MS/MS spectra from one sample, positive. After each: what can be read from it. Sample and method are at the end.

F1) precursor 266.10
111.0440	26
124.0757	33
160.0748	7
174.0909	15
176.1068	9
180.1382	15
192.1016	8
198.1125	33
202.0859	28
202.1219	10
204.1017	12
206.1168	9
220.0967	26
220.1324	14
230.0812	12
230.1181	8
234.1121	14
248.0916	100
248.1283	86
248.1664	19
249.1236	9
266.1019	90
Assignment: Fragments with one fitting formula: 124.0757 C7H10NO+, 111.0440 C6H7O2+. RT = 2.5 min

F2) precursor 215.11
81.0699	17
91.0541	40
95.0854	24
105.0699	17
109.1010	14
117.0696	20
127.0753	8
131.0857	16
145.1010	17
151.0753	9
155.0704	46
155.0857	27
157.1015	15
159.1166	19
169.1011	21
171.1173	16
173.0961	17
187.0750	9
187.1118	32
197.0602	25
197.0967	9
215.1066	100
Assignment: Fragments with one fitting formula: 127.0753 C7H11O2+, 109.1010 C8H13+, 95.0854 C7H11+, 81.0699 C6H9+. RT = 8.6 min

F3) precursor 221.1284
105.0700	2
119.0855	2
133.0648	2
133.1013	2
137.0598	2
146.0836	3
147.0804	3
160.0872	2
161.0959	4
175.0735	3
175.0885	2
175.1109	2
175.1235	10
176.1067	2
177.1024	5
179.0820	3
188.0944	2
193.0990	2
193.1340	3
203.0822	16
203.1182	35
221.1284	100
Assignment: Fragments with one fitting formula: 133.1013 C10H13+, 105.0700 C8H9+. RT = 2.2 min

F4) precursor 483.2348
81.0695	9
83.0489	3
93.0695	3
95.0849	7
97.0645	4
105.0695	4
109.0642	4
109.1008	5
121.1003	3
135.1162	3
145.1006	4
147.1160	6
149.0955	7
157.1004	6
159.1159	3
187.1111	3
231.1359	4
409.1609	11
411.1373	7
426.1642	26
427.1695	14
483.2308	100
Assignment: Fragments with one fitting formula: 159.1159 C12H15+, 157.1004 C12H13+, 147.1160 C11H15+, 135.1162 C10H15+, 121.1003 C9H13+, 109.1008 C8H13+, 105.0695 C8H9+, 95.0849 C7H11+, 93.0695 C7H9+, 81.0695 C6H9+. RT = 10.5 min

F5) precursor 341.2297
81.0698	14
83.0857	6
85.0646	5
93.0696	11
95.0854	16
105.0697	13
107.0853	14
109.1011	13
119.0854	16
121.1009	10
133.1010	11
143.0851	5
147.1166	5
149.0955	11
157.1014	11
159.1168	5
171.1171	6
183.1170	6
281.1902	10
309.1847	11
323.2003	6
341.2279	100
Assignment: Fragments with one fitting formula: 171.1171 C13H15+, 159.1168 C12H15+, 157.1014 C12H13+, 147.1166 C11H15+, 143.0851 C11H11+, 133.1010 C10H13+, 121.1009 C9H13+, 119.0854 C9H11+, 109.1011 C8H13+, 107.0853 C8H11+, 105.0697 C8H9+, 95.0854 C7H11+, 93.0696 C7H9+, 85.0646 C5H9O+, 83.0857 C6H11+, 81.0698 C6H9+. RT = 10.6 min

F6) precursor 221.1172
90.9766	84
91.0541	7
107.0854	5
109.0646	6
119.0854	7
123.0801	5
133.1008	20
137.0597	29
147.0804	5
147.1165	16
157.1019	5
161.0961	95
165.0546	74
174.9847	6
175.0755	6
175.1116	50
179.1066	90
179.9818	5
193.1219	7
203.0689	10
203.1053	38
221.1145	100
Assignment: Fragments with one fitting formula: 147.1165 C11H15+, 133.1008 C10H13+, 119.0854 C9H11+, 109.0646 C7H9O+, 107.0854 C8H11+, 91.0541 C7H7+. RT = 13.4 min

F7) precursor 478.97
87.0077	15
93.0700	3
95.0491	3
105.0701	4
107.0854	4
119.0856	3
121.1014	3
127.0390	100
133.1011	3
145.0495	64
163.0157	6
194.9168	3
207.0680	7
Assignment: Fragments with one fitting formula: 127.0390 C6H7O3+, 87.0077 C3H3O3+. RT = 8.4 min

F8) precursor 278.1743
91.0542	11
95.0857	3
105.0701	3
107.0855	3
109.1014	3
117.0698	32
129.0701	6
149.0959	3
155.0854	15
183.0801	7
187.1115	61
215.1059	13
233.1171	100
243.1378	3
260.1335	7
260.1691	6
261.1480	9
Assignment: Fragments with one fitting formula: 129.0701 C10H9+, 117.0698 C9H9+, 91.0542 C7H7+. RT = 8.6 min

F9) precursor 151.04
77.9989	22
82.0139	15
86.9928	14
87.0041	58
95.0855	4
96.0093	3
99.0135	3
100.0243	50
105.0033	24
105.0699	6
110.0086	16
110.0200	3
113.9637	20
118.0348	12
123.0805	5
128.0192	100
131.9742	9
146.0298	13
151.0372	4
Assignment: No annotation. RT = 13.4 min

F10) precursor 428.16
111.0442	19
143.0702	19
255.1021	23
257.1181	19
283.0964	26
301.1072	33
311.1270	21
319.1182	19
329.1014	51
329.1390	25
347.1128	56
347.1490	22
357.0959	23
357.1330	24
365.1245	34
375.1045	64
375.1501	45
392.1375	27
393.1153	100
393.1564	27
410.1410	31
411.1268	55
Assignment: Fragments with one fitting formula: 143.0702 C7H11O3+, 111.0442 C6H7O2+. RT = 3.0 min

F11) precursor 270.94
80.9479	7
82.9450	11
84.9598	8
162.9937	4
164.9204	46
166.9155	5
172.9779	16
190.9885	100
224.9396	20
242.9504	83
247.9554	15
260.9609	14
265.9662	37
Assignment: Likely inorganic or metal-containing ion. RT = 0.6 min

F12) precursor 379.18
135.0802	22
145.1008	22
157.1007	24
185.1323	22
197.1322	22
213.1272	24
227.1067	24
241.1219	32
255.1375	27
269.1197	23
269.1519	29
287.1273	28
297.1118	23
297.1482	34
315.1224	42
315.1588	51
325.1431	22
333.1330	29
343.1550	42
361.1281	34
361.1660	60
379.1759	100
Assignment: Reads as calcium adduct ion (CaC16H34NO4Cl+). RT = 5.1 min

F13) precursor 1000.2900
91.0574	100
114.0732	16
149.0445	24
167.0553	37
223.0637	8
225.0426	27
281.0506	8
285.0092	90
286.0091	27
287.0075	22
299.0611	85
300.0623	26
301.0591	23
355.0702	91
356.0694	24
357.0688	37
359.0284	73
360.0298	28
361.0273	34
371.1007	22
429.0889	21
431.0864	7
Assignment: Likely siloxane background ion. RT = 12.4 min

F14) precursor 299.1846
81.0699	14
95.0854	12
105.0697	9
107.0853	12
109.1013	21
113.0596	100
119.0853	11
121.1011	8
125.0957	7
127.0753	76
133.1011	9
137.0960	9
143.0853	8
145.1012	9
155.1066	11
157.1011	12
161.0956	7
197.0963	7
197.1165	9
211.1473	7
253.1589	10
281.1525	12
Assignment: Fragments with one fitting formula: 157.1011 C12H13+, 155.1066 C9H15O2+, 137.0960 C9H13O+, 133.1011 C10H13+, 127.0753 C7H11O2+, 121.1011 C9H13+, 119.0853 C9H11+, 113.0596 C6H9O2+, 109.1013 C8H13+, 107.0853 C8H11+, 105.0697 C8H9+, 95.0854 C7H11+, 81.0699 C6H9+. RT = 9.7 min

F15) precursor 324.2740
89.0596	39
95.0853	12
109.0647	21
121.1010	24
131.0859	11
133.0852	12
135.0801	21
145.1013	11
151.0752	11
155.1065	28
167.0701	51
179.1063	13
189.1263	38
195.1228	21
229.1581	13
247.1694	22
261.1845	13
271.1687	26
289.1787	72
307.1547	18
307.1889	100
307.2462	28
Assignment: Fragments with one fitting formula: 121.1010 C9H13+, 109.0647 C7H9O+, 95.0853 C7H11+, 89.0596 C4H9O2+. RT = 9.6 min
